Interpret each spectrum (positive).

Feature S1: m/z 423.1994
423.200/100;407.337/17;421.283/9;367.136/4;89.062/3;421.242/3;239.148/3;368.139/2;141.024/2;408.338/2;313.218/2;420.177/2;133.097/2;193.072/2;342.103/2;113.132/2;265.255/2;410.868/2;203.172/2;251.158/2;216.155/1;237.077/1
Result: Ion formula probably C20H32NaO8+. A better scan would help confirm this. RT 370 s.

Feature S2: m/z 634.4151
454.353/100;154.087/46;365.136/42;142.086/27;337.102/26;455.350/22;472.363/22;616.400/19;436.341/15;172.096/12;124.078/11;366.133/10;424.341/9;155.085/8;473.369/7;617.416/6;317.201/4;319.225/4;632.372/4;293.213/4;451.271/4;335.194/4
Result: Losses from the precursor: C6H10O5 to 472.363. Small ions: 155.085 C12H11+, 154.087 C8H12NO2+. RT 353 s.

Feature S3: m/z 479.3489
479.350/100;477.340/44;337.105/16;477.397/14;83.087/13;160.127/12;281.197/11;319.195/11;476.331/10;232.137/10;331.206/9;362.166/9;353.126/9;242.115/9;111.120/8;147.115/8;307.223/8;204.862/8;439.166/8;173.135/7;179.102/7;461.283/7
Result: Ion formula probably C30H48NaO3+. A better scan would help confirm this. RT 483 s.

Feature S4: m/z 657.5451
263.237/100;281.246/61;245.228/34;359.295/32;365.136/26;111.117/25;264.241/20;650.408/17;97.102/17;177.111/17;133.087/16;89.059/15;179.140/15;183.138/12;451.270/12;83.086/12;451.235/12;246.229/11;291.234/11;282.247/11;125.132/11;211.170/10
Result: Ion formula probably C42H73O5+. A better scan would help confirm this. RT 369 s.
Peak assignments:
  m/z 83.086 C6H11+
  m/z 97.102 C7H13+
  m/z 111.117 C8H15+
  m/z 125.132 C9H17+
  m/z 183.138 C11H19O2+
  m/z 263.237 C18H31O+
  m/z 281.246 C18H33O2+
  m/z 359.295 C24H39O2+

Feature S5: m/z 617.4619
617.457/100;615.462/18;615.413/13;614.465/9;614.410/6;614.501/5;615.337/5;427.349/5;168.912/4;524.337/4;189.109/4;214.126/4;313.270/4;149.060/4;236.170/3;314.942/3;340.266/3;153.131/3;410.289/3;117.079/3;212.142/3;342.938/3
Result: No annotation. RT 471 s.

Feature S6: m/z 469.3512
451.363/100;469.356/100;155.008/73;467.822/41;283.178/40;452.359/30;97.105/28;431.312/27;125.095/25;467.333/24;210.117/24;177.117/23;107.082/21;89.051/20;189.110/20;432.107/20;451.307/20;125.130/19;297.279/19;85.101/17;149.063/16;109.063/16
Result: Small ions: 85.101 C6H13+. RT 375 s.

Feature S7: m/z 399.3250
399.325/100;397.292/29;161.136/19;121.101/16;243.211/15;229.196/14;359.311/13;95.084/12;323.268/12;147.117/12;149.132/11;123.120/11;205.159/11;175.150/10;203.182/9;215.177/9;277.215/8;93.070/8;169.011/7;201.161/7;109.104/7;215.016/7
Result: Ion formula probably C27H43O2+. RT 372 s.

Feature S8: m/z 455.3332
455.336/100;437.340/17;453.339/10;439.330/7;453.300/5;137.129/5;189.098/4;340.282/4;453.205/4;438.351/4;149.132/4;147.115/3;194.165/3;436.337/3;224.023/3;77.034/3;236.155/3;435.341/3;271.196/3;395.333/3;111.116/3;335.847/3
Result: Small ions: 149.132 C11H17+, 111.116 C8H15+. RT 454 s.

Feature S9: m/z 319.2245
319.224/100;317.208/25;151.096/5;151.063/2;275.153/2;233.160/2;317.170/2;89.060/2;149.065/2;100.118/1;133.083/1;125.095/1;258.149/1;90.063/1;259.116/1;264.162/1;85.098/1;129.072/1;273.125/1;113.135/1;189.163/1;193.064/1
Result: Ion formula C18H32NaO3+; adduct and structure open. This ion alone may not settle the call. RT 372 s.

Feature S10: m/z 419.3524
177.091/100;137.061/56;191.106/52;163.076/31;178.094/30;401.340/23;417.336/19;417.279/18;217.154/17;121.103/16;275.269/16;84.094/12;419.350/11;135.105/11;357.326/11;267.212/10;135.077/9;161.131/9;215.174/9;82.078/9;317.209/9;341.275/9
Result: Ion formula C27H47O3+; adduct and structure open. RT 456 s.

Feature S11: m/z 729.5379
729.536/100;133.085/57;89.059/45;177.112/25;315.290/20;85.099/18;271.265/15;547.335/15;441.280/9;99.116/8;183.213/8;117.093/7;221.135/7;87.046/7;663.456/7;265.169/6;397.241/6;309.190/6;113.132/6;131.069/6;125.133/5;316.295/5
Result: Ion formula probably C37H77O13+. This ion alone may not settle the call. RT 395 s.
Peak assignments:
  m/z 89.059 C4H9O2+
  m/z 99.116 C7H15+
  m/z 113.132 C8H17+
  m/z 131.069 C6H11O3+
  m/z 133.085 C6H13O3+
  m/z 177.112 C8H17O4+
  m/z 309.190 C14H29O7+
  m/z 315.290 C19H39O3+
  m/z 397.241 C18H37O9+
  m/z 729.536 precursor

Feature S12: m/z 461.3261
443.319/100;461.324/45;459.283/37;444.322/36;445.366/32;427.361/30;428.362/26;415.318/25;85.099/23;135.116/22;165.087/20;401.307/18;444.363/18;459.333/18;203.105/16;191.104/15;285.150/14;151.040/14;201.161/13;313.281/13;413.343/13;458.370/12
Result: Ion formula probably C28H45O5+. Much of the strong signal is not assigned to this ion. RT 451 s.

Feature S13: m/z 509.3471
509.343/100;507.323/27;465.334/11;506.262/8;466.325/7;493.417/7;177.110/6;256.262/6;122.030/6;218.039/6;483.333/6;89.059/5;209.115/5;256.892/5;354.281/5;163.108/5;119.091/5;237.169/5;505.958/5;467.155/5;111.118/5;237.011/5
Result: Small ions: 163.108 C6H15N2O3+, 89.059 C4H9O2+. Often a marker: 89.059 (polyethylene glycol unit); isomers are possible. RT 455 s.

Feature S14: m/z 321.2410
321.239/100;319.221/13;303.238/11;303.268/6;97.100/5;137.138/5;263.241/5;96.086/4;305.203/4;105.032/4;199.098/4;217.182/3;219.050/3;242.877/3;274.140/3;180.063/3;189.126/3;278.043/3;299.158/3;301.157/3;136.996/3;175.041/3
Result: Ion formula probably C18H34NaO3+. A better scan would help confirm this. RT 364 s.

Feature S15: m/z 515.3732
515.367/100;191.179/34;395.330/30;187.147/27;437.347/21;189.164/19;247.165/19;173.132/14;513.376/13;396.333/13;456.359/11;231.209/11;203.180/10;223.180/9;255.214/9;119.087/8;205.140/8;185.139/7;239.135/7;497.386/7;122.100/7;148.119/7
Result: Small ions: 173.132 C13H17+. RT 468 s.

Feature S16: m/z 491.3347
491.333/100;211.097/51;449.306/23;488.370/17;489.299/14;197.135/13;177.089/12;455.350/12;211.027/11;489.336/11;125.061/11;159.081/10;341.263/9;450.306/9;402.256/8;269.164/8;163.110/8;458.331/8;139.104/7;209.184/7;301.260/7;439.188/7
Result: Ion formula probably C29H47O6+. A better scan would help confirm this. RT 426 s.

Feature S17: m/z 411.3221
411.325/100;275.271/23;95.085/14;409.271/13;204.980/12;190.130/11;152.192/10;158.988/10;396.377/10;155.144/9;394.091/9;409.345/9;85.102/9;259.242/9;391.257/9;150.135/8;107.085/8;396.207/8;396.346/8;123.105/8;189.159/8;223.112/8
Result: Small ions: 95.085 C7H11+, 85.102 C6H13+. RT 477 s.

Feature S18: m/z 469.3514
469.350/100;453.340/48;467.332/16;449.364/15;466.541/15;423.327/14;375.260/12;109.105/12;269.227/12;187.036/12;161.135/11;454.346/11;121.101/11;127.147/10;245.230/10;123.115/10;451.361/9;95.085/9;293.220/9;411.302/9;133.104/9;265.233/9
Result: Small ions: 121.101 C9H13+, 95.085 C7H11+. RT 455 s.

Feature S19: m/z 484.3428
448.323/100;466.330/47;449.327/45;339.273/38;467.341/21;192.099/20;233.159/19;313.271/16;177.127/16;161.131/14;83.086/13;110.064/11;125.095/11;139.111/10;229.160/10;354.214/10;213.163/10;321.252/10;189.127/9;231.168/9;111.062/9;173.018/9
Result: Ion formula probably C30H46NO4+. RT 354 s.

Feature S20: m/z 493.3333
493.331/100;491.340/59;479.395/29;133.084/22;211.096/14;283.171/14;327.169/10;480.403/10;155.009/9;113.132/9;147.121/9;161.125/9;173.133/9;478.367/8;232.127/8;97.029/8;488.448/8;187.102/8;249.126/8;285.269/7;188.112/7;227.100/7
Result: Small ions: 113.132 C8H17+. RT 421 s.

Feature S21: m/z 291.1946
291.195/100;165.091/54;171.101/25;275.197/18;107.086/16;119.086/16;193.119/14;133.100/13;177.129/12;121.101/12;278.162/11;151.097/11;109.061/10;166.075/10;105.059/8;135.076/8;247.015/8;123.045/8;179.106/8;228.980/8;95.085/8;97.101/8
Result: Ion formula probably C18H27O3+. RT 341 s.

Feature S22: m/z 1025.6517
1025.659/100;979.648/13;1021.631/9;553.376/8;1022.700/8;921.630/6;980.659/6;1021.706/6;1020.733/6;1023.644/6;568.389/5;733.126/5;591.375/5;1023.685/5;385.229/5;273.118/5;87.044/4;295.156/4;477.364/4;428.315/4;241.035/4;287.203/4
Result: Losses from the precursor: CH2O2 to 979.648. Small ions: 87.044 C4H7O2+. RT 449 s.

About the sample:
Species: Homo sapiens
Instrument: maXis
Material: feces
Title: Danone fermentation study
